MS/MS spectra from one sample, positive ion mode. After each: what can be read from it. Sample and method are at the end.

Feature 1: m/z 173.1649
(55.934 | 2)
(67.054 | 4) [C5H7+]
(69.070 | 4) [C5H9+]
(71.049 | 9) [C4H7O+]
(72.937 | 20)
(86.096 | 100) [C5H12N+]
(90.903 | 3)
(90.948 | 23)
(100.076 | 7) [C5H10NO+]
(103.123 | 5) [C5H15N2+]
(108.958 | 8)
(109.101 | 3)
(149.941 | 2)
(149.961 | 12)
(156.138 | 25) [C9H18NO+]
(167.971 | 11)
(173.165 | 39) [C9H21N2O+ precursor]
Assignment: C9H21N2O+; most likely C9H20N2O as [M+H]+. No structure assigned. Class: Carboximidic acids and derivatives. A better scan would help confirm this. Retention time: 1.3 min.

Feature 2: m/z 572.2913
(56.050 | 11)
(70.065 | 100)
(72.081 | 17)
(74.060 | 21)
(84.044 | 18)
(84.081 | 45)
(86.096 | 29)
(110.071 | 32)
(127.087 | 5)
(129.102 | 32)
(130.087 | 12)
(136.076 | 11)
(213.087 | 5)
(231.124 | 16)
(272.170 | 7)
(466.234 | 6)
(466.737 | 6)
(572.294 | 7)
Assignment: By mass alone: 136.076 C8H10NO+, 130.087 C6H12NO2+, 129.102 C6H13N2O+, 127.087 C6H11N2O+, 110.071 C5H8N3+, 86.096 C5H12N+, 84.081 C5H10N+, 84.044 C4H6NO+, 74.060 C3H8NO+, 72.081 C4H10N+, 70.065 C4H8N+, 56.050 C3H6N+. Often a marker: 110.071 (histidine immonium), 86.096 (leucine or isoleucine immonium), 84.081 (lysine or pipecolate immonium); isomers are possible. Retention time: 3.3 min.

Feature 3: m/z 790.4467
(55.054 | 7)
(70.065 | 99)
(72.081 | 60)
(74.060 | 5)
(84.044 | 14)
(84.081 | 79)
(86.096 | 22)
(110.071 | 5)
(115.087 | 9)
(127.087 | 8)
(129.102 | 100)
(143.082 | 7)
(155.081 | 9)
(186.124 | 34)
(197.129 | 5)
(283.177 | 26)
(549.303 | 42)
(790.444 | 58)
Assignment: By mass alone: 155.081 C7H11N2O2+, 143.082 C6H11N2O2+, 129.102 C6H13N2O+, 127.087 C6H11N2O+, 115.087 C5H11N2O+, 110.071 C5H8N3+, 86.096 C5H12N+, 84.081 C5H10N+, 84.044 C4H6NO+, 74.060 C3H8NO+, 72.081 C4H10N+, 70.065 C4H8N+, 55.054 C4H7+. Often a marker: 86.096 (leucine or isoleucine immonium), 84.081 (lysine or pipecolate immonium), 70.065 (proline immonium); isomers are possible. Retention time: 3.6 min.

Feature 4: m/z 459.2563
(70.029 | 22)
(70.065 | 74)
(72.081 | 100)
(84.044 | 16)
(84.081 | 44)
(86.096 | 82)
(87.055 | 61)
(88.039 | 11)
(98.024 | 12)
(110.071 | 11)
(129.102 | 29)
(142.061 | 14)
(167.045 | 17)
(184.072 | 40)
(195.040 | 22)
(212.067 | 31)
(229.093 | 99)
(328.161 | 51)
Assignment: By mass alone: 142.061 C5H8N3O2+, 129.102 C6H13N2O+, 110.071 C5H8N3+, 98.024 C4H4NO2+, 88.039 C3H6NO2+, 87.055 C3H7N2O+, 86.096 C5H12N+, 84.081 C5H10N+, 84.044 C4H6NO+, 72.081 C4H10N+, 70.065 C4H8N+, 70.029 C3H4NO+. Often a marker: 84.081 (lysine or pipecolate immonium), 84.044 (glutamate or glutamine fragment), 70.065 (proline immonium); isomers are possible. Ranked ion formulas (unconfirmed): C19H35N6O7+ 0.44. Retention time: 3.6 min.

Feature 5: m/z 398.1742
(56.050 | 39) [C3H6N+]
(61.011 | 22) [C2H5S+]
(70.065 | 27) [C4H8N+]
(74.060 | 36) [C3H8NO+]
(84.044 | 13) [C4H6NO+]
(84.081 | 11) [C5H10N+]
(86.096 | 18) [C5H12N+]
(101.071 | 35) [C4H9N2O+]
(104.053 | 40) [C4H10NS+]
(110.071 | 13) [C5H8N3+]
(112.076 | 13) [C6H10NO+]
(113.071 | 12) [C5H9N2O+]
(120.081 | 23) [C8H10N+]
(157.097 | 89) [C7H13N2O2+]
(160.079 | 16) [C7H14NOS+]
(166.086 | 18) [C9H12NO2+]
(205.101 | 100)
(233.095 | 53)
Assignment: Likely Thr-Met-Phe, CSCCC(NC(=O)C(N)C(C)O)C(=O)NC(Cc1ccccc1)C(=O)O or a close isomer (C18H27N3O5S, [M+H]+). Class: Polypeptides. Retention time: 4.0 min.
Ranked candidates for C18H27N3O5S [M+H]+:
  Thr-Met-Phe, CSCCC(NC(=O)C(N)C(C)O)C(=O)NC(Cc1ccccc1)C(=O)O 76%
  other 24%

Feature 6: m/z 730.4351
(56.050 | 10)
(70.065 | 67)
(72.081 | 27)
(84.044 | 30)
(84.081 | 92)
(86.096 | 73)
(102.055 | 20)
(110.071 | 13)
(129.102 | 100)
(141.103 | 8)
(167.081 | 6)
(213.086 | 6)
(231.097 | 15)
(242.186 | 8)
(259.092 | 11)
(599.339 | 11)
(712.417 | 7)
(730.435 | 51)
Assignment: By mass alone: 167.081 C8H11N2O2+, 141.103 C7H13N2O+, 129.102 C6H13N2O+, 110.071 C5H8N3+, 102.055 C4H8NO2+, 86.096 C5H12N+, 84.081 C5H10N+, 84.044 C4H6NO+, 72.081 C4H10N+, 70.065 C4H8N+, 56.050 C3H6N+. Often a marker: 86.096 (leucine or isoleucine immonium), 84.081 (lysine or pipecolate immonium), 84.044 (glutamate or glutamine fragment); isomers are possible. Retention time: 4.0 min.

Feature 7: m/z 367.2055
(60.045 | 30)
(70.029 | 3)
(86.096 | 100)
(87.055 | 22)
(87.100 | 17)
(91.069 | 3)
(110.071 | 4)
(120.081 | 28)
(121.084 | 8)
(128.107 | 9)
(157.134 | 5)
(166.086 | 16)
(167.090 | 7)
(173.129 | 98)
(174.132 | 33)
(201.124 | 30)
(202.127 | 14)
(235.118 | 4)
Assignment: Tentative composition C18H28N3O5+. The selected precursor is its M+1 isotope peak. Retention time: 4.2 min.

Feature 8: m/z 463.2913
(56.050 | 10) [C3H6N+]
(61.011 | 6)
(86.096 | 65) [C5H12N+]
(104.053 | 18)
(120.081 | 100) [C8H10N+]
(133.032 | 10)
(150.058 | 25)
(157.133 | 7) [C8H17N2O+]
(185.128 | 11) [C9H17N2O2+]
(191.118 | 7) [C11H15N2O+]
(268.146 | 5)
(279.169 | 36) [C15H23N2O3+]
(332.197 | 6) [C18H26N3O3+]
(454.114 | 6)
Assignment: C24H39N4O5+; most likely C24H38N4O5 as [M+H]+. No structure assigned. Class: Polypeptides. Retention time: 4.7 min.

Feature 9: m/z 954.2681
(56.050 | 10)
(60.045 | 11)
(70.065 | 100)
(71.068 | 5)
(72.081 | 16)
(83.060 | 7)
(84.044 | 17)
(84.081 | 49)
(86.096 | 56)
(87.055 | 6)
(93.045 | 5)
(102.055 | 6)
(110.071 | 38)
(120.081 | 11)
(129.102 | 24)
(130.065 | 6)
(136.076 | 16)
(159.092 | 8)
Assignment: By mass alone: 159.092 C10H11N2+, 136.076 C8H10NO+, 130.065 C9H8N+, 129.102 C6H13N2O+, 120.081 C8H10N+, 110.071 C5H8N3+, 102.055 C4H8NO2+, 87.055 C3H7N2O+, 86.096 C5H12N+, 84.081 C5H10N+, 84.044 C4H6NO+, 83.060 C4H7N2+, 72.081 C4H10N+, 70.065 C4H8N+, 60.045 C2H6NO+, 56.050 C3H6N+. Often a marker: 136.076 (tyrosine immonium), 110.071 (histidine immonium), 86.096 (leucine or isoleucine immonium); isomers are possible. Retention time: 4.8 min.

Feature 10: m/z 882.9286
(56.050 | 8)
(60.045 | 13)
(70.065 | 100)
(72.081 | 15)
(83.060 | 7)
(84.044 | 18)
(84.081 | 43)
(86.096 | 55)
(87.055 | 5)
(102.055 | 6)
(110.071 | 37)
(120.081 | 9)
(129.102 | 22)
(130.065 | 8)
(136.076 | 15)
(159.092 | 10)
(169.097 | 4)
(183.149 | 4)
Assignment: By mass alone: 159.092 C10H11N2+, 136.076 C8H10NO+, 130.065 C9H8N+, 129.102 C6H13N2O+, 120.081 C8H10N+, 110.071 C5H8N3+, 102.055 C4H8NO2+, 87.055 C3H7N2O+, 86.096 C5H12N+, 84.081 C5H10N+, 84.044 C4H6NO+, 83.060 C4H7N2+, 72.081 C4H10N+, 70.065 C4H8N+, 60.045 C2H6NO+, 56.050 C3H6N+. Often a marker: 110.071 (histidine immonium), 86.096 (leucine or isoleucine immonium), 84.081 (lysine or pipecolate immonium); isomers are possible. Retention time: 4.8 min.

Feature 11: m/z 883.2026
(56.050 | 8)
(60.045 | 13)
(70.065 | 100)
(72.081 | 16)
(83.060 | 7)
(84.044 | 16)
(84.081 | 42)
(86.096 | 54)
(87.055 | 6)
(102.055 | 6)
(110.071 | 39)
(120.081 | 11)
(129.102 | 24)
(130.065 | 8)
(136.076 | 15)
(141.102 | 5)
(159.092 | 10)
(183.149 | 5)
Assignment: By mass alone: 159.092 C10H11N2+, 141.102 C7H13N2O+, 136.076 C8H10NO+, 130.065 C9H8N+, 129.102 C6H13N2O+, 120.081 C8H10N+, 110.071 C5H8N3+, 102.055 C4H8NO2+, 87.055 C3H7N2O+, 86.096 C5H12N+, 84.081 C5H10N+, 84.044 C4H6NO+, 83.060 C4H7N2+, 72.081 C4H10N+, 70.065 C4H8N+, 60.045 C2H6NO+, 56.050 C3H6N+. Often a marker: 110.071 (histidine immonium), 86.096 (leucine or isoleucine immonium), 84.081 (lysine or pipecolate immonium); isomers are possible. Retention time: 4.8 min.

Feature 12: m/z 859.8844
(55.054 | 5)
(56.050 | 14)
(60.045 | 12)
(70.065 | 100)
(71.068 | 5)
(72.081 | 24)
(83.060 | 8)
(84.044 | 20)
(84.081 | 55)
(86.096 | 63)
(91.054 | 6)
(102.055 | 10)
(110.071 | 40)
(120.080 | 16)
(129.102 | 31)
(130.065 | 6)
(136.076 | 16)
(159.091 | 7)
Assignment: By mass alone: 159.091 C10H11N2+, 136.076 C8H10NO+, 130.065 C9H8N+, 129.102 C6H13N2O+, 120.080 C8H10N+, 110.071 C5H8N3+, 102.055 C4H8NO2+, 91.054 C7H7+, 86.096 C5H12N+, 84.081 C5H10N+, 84.044 C4H6NO+, 83.060 C4H7N2+, 72.081 C4H10N+, 70.065 C4H8N+, 60.045 C2H6NO+, 56.050 C3H6N+, 55.054 C4H7+. Often a marker: 136.076 (tyrosine immonium), 120.080 (phenylalanine immonium), 110.071 (histidine immonium); isomers are possible. Retention time: 4.8 min.

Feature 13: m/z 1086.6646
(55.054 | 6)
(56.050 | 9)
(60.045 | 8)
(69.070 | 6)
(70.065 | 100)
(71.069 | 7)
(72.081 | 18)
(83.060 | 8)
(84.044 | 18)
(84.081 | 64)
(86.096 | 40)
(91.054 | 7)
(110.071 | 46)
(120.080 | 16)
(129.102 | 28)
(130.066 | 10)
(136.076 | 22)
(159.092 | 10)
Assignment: By mass alone: 159.092 C10H11N2+, 136.076 C8H10NO+, 130.066 C9H8N+, 129.102 C6H13N2O+, 120.080 C8H10N+, 110.071 C5H8N3+, 91.054 C7H7+, 86.096 C5H12N+, 84.081 C5H10N+, 84.044 C4H6NO+, 83.060 C4H7N2+, 72.081 C4H10N+, 70.065 C4H8N+, 69.070 C5H9+, 60.045 C2H6NO+, 56.050 C3H6N+, 55.054 C4H7+. Often a marker: 136.076 (tyrosine immonium), 120.080 (phenylalanine immonium), 110.071 (histidine immonium); isomers are possible. Retention time: 4.9 min.

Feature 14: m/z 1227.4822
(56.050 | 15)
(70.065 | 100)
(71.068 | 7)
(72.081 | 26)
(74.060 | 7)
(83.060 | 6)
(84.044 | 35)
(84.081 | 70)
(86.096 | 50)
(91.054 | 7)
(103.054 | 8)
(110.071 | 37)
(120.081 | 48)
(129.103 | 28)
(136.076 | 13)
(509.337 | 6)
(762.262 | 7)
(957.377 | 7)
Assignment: By mass alone: 136.076 C8H10NO+, 129.103 C6H13N2O+, 120.081 C8H10N+, 110.071 C5H8N3+, 103.054 C8H7+, 91.054 C7H7+, 86.096 C5H12N+, 84.081 C5H10N+, 84.044 C4H6NO+, 83.060 C4H7N2+, 74.060 C3H8NO+, 72.081 C4H10N+, 70.065 C4H8N+, 56.050 C3H6N+. Often a marker: 120.081 (phenylalanine immonium), 110.071 (histidine immonium), 86.096 (leucine or isoleucine immonium); isomers are possible. Retention time: 4.9 min.

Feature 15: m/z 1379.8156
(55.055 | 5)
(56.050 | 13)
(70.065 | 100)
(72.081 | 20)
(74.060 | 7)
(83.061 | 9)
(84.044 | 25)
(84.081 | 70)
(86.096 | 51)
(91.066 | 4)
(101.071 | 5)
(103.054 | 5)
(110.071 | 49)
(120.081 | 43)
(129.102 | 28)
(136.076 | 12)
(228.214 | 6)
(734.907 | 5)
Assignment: By mass alone: 136.076 C8H10NO+, 129.102 C6H13N2O+, 120.081 C8H10N+, 110.071 C5H8N3+, 101.071 C4H9N2O+, 86.096 C5H12N+, 84.081 C5H10N+, 84.044 C4H6NO+, 83.061 C4H7N2+, 74.060 C3H8NO+, 72.081 C4H10N+, 70.065 C4H8N+, 56.050 C3H6N+, 55.055 C4H7+. Often a marker: 120.081 (phenylalanine immonium), 110.071 (histidine immonium), 86.096 (leucine or isoleucine immonium); isomers are possible. Retention time: 4.9 min.

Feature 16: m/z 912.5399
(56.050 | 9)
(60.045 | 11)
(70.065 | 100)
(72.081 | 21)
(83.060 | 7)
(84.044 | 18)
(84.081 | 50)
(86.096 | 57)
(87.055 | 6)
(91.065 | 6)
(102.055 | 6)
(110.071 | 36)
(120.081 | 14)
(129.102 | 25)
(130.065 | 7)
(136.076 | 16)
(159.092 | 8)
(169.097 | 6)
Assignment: By mass alone: 169.097 C8H13N2O2+, 159.092 C10H11N2+, 136.076 C8H10NO+, 130.065 C9H8N+, 129.102 C6H13N2O+, 120.081 C8H10N+, 110.071 C5H8N3+, 102.055 C4H8NO2+, 87.055 C3H7N2O+, 86.096 C5H12N+, 84.081 C5H10N+, 84.044 C4H6NO+, 83.060 C4H7N2+, 72.081 C4H10N+, 70.065 C4H8N+, 60.045 C2H6NO+, 56.050 C3H6N+. Often a marker: 136.076 (tyrosine immonium), 110.071 (histidine immonium), 86.096 (leucine or isoleucine immonium); isomers are possible. Retention time: 4.9 min.

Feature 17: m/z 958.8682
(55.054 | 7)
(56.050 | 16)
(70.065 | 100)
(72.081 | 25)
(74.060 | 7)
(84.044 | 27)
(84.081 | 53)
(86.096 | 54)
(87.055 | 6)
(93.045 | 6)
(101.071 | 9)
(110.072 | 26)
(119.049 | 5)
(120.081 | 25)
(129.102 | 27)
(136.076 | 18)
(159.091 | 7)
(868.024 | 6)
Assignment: By mass alone: 159.091 C10H11N2+, 136.076 C8H10NO+, 129.102 C6H13N2O+, 120.081 C8H10N+, 110.072 C5H8N3+, 101.071 C4H9N2O+, 93.045 C5H5N2+, 87.055 C3H7N2O+, 86.096 C5H12N+, 84.081 C5H10N+, 84.044 C4H6NO+, 74.060 C3H8NO+, 72.081 C4H10N+, 70.065 C4H8N+, 56.050 C3H6N+, 55.054 C4H7+. Often a marker: 136.076 (tyrosine immonium), 120.081 (phenylalanine immonium), 110.072 (histidine immonium); isomers are possible. Retention time: 5.0 min.

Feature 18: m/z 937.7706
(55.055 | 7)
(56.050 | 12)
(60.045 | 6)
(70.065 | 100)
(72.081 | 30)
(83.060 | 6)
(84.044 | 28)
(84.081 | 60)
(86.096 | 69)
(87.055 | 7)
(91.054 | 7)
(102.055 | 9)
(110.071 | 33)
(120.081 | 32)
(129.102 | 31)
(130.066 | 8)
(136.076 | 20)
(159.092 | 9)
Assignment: By mass alone: 159.092 C10H11N2+, 136.076 C8H10NO+, 130.066 C9H8N+, 129.102 C6H13N2O+, 120.081 C8H10N+, 110.071 C5H8N3+, 102.055 C4H8NO2+, 91.054 C7H7+, 87.055 C3H7N2O+, 86.096 C5H12N+, 84.081 C5H10N+, 84.044 C4H6NO+, 83.060 C4H7N2+, 72.081 C4H10N+, 70.065 C4H8N+, 60.045 C2H6NO+, 56.050 C3H6N+, 55.055 C4H7+. Often a marker: 136.076 (tyrosine immonium), 120.081 (phenylalanine immonium), 110.071 (histidine immonium); isomers are possible. Retention time: 5.0 min.

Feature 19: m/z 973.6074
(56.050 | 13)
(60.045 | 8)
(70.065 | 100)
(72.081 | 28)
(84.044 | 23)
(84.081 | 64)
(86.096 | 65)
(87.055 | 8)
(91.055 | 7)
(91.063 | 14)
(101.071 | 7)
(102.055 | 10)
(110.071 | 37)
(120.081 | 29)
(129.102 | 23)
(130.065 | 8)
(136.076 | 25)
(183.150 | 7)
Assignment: By mass alone: 136.076 C8H10NO+, 130.065 C9H8N+, 120.081 C8H10N+, 110.071 C5H8N3+, 102.055 C4H8NO2+, 101.071 C4H9N2O+, 91.055 C7H7+, 87.055 C3H7N2O+, 86.096 C5H12N+, 84.081 C5H10N+, 84.044 C4H6NO+, 72.081 C4H10N+, 70.065 C4H8N+, 60.045 C2H6NO+, 56.050 C3H6N+. Often a marker: 136.076 (tyrosine immonium), 120.081 (phenylalanine immonium), 110.071 (histidine immonium); isomers are possible. Retention time: 5.0 min.

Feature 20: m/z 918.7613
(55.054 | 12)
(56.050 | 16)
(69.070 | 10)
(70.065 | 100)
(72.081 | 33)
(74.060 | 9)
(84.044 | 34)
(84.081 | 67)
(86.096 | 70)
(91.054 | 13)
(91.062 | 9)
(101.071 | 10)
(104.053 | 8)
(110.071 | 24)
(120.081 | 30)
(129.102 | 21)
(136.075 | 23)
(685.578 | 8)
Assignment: By mass alone: 136.075 C8H10NO+, 129.102 C6H13N2O+, 120.081 C8H10N+, 110.071 C5H8N3+, 101.071 C4H9N2O+, 91.054 C7H7+, 86.096 C5H12N+, 84.081 C5H10N+, 84.044 C4H6NO+, 74.060 C3H8NO+, 72.081 C4H10N+, 70.065 C4H8N+, 69.070 C5H9+, 56.050 C3H6N+, 55.054 C4H7+. Often a marker: 136.075 (tyrosine immonium), 120.081 (phenylalanine immonium), 110.071 (histidine immonium); isomers are possible. Retention time: 5.0 min.

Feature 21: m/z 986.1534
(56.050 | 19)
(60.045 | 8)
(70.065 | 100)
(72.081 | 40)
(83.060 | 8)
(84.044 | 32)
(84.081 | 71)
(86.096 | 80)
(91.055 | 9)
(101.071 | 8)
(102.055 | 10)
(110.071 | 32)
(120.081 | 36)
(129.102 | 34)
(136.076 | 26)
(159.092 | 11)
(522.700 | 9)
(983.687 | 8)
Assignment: By mass alone: 159.092 C10H11N2+, 136.076 C8H10NO+, 129.102 C6H13N2O+, 120.081 C8H10N+, 110.071 C5H8N3+, 102.055 C4H8NO2+, 101.071 C4H9N2O+, 91.055 C7H7+, 86.096 C5H12N+, 84.081 C5H10N+, 84.044 C4H6NO+, 83.060 C4H7N2+, 72.081 C4H10N+, 70.065 C4H8N+, 60.045 C2H6NO+, 56.050 C3H6N+. Often a marker: 136.076 (tyrosine immonium), 120.081 (phenylalanine immonium), 110.071 (histidine immonium); isomers are possible. Retention time: 5.0 min.

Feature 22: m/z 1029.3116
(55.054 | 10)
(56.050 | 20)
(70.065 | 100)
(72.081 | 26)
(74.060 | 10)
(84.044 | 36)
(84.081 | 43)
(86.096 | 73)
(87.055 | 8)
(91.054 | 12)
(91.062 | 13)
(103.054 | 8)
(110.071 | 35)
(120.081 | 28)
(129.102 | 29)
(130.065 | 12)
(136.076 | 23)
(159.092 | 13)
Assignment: By mass alone: 159.092 C10H11N2+, 136.076 C8H10NO+, 130.065 C9H8N+, 129.102 C6H13N2O+, 120.081 C8H10N+, 110.071 C5H8N3+, 103.054 C8H7+, 91.054 C7H7+, 87.055 C3H7N2O+, 86.096 C5H12N+, 84.081 C5H10N+, 84.044 C4H6NO+, 74.060 C3H8NO+, 72.081 C4H10N+, 70.065 C4H8N+, 56.050 C3H6N+, 55.054 C4H7+. Often a marker: 136.076 (tyrosine immonium), 120.081 (phenylalanine immonium), 110.071 (histidine immonium); isomers are possible. Retention time: 5.1 min.

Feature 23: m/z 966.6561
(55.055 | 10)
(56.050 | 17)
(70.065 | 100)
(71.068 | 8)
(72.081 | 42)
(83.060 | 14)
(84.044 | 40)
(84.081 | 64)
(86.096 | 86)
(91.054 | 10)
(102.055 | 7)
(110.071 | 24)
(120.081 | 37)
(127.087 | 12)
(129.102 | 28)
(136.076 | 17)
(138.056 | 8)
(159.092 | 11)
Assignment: By mass alone: 159.092 C10H11N2+, 136.076 C8H10NO+, 129.102 C6H13N2O+, 127.087 C6H11N2O+, 120.081 C8H10N+, 110.071 C5H8N3+, 102.055 C4H8NO2+, 91.054 C7H7+, 86.096 C5H12N+, 84.081 C5H10N+, 84.044 C4H6NO+, 83.060 C4H7N2+, 72.081 C4H10N+, 70.065 C4H8N+, 56.050 C3H6N+, 55.055 C4H7+. Often a marker: 136.076 (tyrosine immonium), 120.081 (phenylalanine immonium), 110.071 (histidine immonium); isomers are possible. Retention time: 5.1 min.

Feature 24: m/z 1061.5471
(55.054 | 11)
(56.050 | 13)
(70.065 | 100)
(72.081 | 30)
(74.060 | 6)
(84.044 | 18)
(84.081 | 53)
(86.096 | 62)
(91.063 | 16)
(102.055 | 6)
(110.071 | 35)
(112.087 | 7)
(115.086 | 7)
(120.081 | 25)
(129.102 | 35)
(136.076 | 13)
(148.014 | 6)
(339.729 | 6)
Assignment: By mass alone: 136.076 C8H10NO+, 129.102 C6H13N2O+, 120.081 C8H10N+, 115.086 C5H11N2O+, 112.087 C5H10N3+, 110.071 C5H8N3+, 102.055 C4H8NO2+, 86.096 C5H12N+, 84.081 C5H10N+, 84.044 C4H6NO+, 74.060 C3H8NO+, 72.081 C4H10N+, 70.065 C4H8N+, 56.050 C3H6N+, 55.054 C4H7+. Often a marker: 120.081 (phenylalanine immonium), 110.071 (histidine immonium), 86.096 (leucine or isoleucine immonium); isomers are possible. Retention time: 5.2 min.

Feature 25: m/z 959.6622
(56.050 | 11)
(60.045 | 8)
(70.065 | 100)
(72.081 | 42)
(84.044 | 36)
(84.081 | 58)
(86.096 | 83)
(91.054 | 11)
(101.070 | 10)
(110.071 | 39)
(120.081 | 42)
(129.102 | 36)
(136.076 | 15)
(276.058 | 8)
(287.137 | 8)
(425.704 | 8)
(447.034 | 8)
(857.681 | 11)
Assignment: By mass alone: 136.076 C8H10NO+, 129.102 C6H13N2O+, 120.081 C8H10N+, 110.071 C5H8N3+, 101.070 C4H9N2O+, 91.054 C7H7+, 86.096 C5H12N+, 84.081 C5H10N+, 84.044 C4H6NO+, 72.081 C4H10N+, 70.065 C4H8N+, 60.045 C2H6NO+, 56.050 C3H6N+. Often a marker: 120.081 (phenylalanine immonium), 110.071 (histidine immonium), 86.096 (leucine or isoleucine immonium); isomers are possible. Retention time: 5.2 min.

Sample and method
Organism or sample type: Mus musculus
Mass spectrometer: Q Exactive
Study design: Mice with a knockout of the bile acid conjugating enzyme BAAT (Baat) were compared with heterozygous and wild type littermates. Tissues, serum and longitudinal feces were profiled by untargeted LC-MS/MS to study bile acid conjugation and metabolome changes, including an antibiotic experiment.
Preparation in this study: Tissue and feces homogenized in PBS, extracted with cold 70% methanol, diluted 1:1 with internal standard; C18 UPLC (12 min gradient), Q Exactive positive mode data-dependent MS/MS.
Sample: material: cecum; extract: 70% methanol
Study: BAAT knockout mouse metabolome
Tags: Mouse, bile acid, BAAT
